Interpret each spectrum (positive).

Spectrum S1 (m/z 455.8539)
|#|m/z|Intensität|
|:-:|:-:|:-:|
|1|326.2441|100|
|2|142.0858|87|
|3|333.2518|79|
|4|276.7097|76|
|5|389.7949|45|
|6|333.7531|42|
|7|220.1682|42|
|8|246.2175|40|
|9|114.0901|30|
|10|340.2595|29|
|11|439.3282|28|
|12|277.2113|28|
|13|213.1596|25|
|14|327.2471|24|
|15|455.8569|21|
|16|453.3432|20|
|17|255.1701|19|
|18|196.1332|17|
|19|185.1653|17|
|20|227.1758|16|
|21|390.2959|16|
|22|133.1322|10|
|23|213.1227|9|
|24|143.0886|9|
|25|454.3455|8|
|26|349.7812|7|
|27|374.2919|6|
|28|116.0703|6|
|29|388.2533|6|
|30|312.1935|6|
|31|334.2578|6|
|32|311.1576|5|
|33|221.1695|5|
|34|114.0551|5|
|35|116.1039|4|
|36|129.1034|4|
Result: Small ions: 133.1322 C6H17N2O+, 116.0703 C5H10NO2+. No confident formula. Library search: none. Retention 6.4 min.

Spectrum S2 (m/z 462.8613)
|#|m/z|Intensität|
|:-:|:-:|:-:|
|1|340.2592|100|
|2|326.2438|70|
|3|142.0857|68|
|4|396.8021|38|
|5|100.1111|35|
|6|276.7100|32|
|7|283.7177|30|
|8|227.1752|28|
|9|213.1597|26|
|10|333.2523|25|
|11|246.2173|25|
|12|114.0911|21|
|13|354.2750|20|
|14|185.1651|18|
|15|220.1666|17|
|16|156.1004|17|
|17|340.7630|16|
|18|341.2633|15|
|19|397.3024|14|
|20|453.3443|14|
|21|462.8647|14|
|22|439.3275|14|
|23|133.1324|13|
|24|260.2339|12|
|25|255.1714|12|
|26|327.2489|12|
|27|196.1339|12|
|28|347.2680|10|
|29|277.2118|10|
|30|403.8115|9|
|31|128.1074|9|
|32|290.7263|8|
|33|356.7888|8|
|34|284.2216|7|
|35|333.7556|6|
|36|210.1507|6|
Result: Small ions: 133.1324 C6H17N2O+, 100.1111 C6H14N+. No confident formula. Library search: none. Retention 6.6 min.

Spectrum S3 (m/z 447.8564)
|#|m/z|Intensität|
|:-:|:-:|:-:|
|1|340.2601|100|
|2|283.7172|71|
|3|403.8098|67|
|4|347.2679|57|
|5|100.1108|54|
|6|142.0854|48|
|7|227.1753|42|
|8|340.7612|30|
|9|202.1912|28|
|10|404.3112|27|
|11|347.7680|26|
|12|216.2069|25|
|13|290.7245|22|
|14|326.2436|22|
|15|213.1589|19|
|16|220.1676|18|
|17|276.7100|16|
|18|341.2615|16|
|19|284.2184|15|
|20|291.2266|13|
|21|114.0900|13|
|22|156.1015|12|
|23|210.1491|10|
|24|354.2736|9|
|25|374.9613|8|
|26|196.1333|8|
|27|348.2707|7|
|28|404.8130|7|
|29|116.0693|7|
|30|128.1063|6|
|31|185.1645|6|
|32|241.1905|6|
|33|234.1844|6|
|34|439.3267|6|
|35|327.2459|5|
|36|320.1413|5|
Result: Small ions: 116.0693 C5H10NO2+, 100.1108 C6H14N+. No confident formula. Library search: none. Retention 6.7 min.

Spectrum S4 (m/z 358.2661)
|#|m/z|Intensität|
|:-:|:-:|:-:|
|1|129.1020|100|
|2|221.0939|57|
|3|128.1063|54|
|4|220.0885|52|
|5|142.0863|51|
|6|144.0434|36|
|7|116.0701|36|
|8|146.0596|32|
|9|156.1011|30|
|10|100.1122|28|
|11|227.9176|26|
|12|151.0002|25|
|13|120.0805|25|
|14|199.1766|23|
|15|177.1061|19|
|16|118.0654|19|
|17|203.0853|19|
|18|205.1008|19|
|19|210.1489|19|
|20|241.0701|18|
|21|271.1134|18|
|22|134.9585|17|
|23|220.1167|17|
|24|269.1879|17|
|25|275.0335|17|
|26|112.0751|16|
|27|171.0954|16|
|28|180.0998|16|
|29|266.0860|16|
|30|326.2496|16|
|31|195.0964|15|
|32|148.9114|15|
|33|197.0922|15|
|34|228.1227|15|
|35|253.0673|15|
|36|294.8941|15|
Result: Likely formula C18H35N3O4 ([M+H]+, ion C18H36N3O4+). This scan alone may not settle the call. (p = 0.84). Retention 6.8 min.
Chance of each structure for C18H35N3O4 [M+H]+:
  14% Leu-leu-leu, CC(C)CC(N)C(=O)NC(CC(C)C)C(=O)NC(CC(C)C)C(=O)O
  3% Ile-Ile-Ile, CCC(C)C(N)C(=O)NC(C(=O)NC(C(=O)O)C(C)CC)C(C)CC
  83% other
Peaks:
  100.1122 = C6H14N+
  112.0751 = C6H10NO+
  116.0701 = C5H10NO2+
  118.0654 = C8H8N+
  128.1063 = C7H14NO+
  129.1020 = C6H13N2O+
  142.0863 = C7H12NO2+
  144.0434 = C9H6NO+
  146.0596 = C9H8NO+
  156.1011 = C8H14NO2+
  180.0998 = C10H14NO2+
  210.1489 = C12H20NO2+
  228.1227 = C11H18NO4+

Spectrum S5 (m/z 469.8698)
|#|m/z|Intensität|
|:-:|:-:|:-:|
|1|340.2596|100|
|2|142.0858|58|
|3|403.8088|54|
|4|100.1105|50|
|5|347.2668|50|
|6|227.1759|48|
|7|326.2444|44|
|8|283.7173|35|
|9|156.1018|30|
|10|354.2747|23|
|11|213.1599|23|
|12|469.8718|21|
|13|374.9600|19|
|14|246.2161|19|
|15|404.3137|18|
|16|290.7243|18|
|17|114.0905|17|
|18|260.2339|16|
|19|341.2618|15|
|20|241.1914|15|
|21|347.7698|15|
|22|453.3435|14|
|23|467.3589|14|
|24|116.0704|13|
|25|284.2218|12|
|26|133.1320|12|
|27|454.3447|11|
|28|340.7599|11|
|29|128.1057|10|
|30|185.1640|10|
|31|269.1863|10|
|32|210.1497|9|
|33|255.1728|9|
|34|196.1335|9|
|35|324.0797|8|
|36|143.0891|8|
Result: Small ions: 133.1320 C6H17N2O+, 116.0704 C5H10NO2+, 100.1105 C6H14N+. No confident formula. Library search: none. Retention 6.8 min.

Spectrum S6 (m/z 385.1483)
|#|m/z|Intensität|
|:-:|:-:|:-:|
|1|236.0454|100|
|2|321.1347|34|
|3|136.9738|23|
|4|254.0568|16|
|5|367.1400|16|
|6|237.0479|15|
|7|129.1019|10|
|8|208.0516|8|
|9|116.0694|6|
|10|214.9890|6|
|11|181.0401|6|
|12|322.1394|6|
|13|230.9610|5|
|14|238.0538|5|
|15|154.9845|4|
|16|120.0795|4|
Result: Precursor loses H2O to 367.1400, CH2O2 + H2O to 321.1347. Small ions: 116.0694 C5H10NO2+. Ranked ion formulas (unconfirmed): C19H21N4O5+ (score 0.37, explains 82%); C17H26N2O6P+ (score 0.30, explains 87%). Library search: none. Retention 6.8 min.

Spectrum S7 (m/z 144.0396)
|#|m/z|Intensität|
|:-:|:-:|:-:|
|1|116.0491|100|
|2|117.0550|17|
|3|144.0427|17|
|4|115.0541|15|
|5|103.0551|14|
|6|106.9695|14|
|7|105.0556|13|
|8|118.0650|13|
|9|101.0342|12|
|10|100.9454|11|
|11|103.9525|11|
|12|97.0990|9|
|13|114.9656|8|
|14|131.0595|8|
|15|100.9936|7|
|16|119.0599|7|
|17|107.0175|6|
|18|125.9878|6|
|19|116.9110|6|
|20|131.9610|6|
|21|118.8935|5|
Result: Precursor loses HNCO to 101.0342. No confident formula. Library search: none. Retention 6.9 min.

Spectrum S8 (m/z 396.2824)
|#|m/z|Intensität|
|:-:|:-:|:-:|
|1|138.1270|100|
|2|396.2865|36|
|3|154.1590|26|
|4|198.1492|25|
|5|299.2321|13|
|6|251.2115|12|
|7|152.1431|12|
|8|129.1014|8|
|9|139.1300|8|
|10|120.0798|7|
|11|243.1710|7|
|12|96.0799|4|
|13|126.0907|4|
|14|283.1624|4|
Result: Small ions: 154.1590 C10H20N+, 152.1431 C10H18N+. Ranked ion formulas (unconfirmed): C21H38N3O4+ (score 0.34, explains 95%). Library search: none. Retention 7.1 min.

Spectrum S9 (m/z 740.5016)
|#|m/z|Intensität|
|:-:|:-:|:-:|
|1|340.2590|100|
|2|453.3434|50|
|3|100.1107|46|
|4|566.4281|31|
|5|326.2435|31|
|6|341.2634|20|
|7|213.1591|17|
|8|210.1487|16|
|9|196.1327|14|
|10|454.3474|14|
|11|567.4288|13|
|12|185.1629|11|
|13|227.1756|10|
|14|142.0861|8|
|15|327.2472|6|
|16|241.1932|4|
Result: Small ions: 100.1107 C6H14N+. No confident formula. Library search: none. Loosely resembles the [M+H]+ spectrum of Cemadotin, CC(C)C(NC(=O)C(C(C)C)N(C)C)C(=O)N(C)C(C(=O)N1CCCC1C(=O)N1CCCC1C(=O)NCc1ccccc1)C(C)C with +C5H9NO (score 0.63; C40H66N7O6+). Retention 7.6 min.

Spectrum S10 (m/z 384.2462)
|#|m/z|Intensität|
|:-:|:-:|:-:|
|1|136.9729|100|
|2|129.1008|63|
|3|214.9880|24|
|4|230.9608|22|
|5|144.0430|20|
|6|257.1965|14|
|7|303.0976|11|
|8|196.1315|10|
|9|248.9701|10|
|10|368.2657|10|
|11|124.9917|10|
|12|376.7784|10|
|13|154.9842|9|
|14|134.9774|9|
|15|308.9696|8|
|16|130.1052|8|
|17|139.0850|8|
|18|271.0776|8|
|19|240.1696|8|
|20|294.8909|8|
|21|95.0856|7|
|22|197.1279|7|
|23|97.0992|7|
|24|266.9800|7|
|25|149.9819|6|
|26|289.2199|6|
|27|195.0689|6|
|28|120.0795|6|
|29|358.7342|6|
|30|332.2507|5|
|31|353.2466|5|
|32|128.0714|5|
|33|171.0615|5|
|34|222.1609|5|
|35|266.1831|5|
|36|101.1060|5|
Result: Small ions: 101.1060 C5H13N2+, 97.0992 C7H13+, 95.0856 C7H11+. No confident formula. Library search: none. Retention 7.6 min.

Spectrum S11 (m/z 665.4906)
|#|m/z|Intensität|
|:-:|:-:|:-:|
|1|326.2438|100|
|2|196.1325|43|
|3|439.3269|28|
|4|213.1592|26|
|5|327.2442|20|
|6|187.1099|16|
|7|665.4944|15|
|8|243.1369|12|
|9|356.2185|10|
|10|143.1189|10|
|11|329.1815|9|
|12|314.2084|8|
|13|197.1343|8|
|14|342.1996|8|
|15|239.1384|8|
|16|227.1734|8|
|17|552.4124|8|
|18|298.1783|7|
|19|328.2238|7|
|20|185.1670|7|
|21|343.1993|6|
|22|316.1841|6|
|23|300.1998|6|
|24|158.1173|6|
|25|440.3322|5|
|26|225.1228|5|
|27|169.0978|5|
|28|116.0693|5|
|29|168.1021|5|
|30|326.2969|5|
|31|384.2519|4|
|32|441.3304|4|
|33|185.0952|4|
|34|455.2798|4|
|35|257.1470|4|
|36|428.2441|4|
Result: Best ion formula, uncertain: C35H65N6O6+. (p = 0.65). Retention 7.9 min.
Peaks:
  116.0693 = C5H10NO2+
  143.1189 = C7H15N2O+
  158.1173 = C8H16NO2+
  168.1021 = C9H14NO2+
  169.0978 = C8H13N2O2+
  185.0952 = C13H13O+
  187.1099 = C13H15O+
  196.1325 = C11H18NO2+
  213.1592 = C11H21N2O2+
  225.1228 = C11H17N2O3+
  227.1734 = C12H23N2O2+
  239.1384 = C12H19N2O3+
  298.1783 = C19H24NO2+
  300.1998 = C13H26N5O3+
  316.1841 = C14H26N3O5+
  342.1996 = C16H28N3O5+
  428.2441 = C19H34N5O6+
  439.3269 = C23H43N4O4+
  455.2798 = C22H39N4O6+
  665.4944 = C35H65N6O6+ (precursor)

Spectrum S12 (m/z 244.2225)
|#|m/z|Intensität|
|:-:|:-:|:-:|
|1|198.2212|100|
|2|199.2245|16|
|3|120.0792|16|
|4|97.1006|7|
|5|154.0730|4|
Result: Likely formula C14H29NO2 ([M+H]+, ion C14H30NO2+). Class: Carboxylic acids and derivatives. (p = 0.83). Retention 8.2 min.
Chance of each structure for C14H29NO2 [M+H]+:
  45% 2-Amino-tetradecanoic acid, CCCCCCCCCCCCC(N)C(=O)O
  6% CC(C)CCCCCCCCCC(N)C(=O)O (in silico)
  49% other
Peaks:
  97.1006 = C7H13+
  198.2212 = C13H28N+

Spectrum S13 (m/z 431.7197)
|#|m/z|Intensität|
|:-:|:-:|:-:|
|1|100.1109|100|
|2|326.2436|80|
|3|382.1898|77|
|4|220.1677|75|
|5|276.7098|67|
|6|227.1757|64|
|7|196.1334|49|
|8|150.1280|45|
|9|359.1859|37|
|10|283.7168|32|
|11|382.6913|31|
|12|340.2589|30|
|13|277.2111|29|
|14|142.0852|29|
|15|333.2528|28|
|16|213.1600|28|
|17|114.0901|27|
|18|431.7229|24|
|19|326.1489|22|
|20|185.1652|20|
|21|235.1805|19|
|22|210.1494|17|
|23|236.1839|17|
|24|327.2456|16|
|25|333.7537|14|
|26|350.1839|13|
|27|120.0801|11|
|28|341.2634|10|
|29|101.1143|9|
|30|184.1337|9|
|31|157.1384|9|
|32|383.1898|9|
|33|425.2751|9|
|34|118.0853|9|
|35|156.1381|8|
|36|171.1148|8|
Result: Small ions: 150.1280 C10H16N+, 118.0853 C5H12NO2+, 100.1109 C6H14N+. No confident formula. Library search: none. Retention 8.5 min.

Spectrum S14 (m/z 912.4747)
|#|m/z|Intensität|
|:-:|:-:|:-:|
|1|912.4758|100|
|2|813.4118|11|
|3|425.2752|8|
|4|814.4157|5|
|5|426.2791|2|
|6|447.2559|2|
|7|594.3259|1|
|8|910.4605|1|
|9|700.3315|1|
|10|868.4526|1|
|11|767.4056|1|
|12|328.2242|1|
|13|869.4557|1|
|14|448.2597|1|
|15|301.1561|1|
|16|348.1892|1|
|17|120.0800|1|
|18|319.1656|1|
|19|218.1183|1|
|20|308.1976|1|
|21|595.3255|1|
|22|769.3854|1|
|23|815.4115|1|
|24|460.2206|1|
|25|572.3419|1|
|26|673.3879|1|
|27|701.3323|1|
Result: Likely formula C47H67N7O10 ([M+Na]+, ion C47H67N7NaO10+). Class: Peptidomimetics. Another ion of the same compound would help confirm this. (p = 0.79). Retention 8.7 min.
Peaks:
  218.1183 = C13H16NO2+
  912.4758 = C47H67N7NaO10+ (precursor)

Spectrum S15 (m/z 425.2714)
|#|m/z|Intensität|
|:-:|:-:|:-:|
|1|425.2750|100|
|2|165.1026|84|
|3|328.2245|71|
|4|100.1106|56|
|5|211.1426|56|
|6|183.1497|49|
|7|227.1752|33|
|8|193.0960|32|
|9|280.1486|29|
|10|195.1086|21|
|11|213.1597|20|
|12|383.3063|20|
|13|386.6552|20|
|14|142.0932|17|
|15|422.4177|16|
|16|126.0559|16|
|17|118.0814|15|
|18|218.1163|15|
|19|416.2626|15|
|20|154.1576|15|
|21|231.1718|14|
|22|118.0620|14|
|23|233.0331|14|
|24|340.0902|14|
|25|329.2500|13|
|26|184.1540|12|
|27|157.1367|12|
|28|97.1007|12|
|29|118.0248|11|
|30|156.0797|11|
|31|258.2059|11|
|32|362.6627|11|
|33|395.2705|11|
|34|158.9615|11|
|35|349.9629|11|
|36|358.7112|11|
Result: Small ions: 154.1576 C10H20N+, 126.0559 C6H8NO2+, 100.1106 C6H14N+, 97.1007 C7H13+. No confident formula. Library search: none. Retention 9.0 min.

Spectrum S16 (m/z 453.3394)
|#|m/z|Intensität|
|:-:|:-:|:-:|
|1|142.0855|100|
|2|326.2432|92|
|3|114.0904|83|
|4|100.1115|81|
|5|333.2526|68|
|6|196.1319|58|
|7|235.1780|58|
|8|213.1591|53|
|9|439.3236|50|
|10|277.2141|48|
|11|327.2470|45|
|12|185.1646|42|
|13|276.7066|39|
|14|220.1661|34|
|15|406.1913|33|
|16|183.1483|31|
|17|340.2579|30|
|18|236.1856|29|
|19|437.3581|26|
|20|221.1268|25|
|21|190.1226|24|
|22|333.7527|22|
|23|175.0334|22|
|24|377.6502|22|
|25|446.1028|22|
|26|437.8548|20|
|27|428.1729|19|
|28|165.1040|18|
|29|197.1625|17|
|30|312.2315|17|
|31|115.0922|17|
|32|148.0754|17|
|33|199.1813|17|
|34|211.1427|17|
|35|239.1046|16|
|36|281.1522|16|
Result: Small ions: 100.1115 C6H14N+. No confident formula. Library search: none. Retention 9.2 min.

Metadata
Sample origin: Photorhabdus or Xenorhabdus
Acquired on: impact
Study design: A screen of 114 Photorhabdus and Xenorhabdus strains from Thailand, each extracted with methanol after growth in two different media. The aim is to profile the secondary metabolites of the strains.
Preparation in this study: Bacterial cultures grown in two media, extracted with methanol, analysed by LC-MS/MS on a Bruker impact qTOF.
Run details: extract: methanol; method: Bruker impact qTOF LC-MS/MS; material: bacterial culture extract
Title: PhotoXeno Thai screen
Accession: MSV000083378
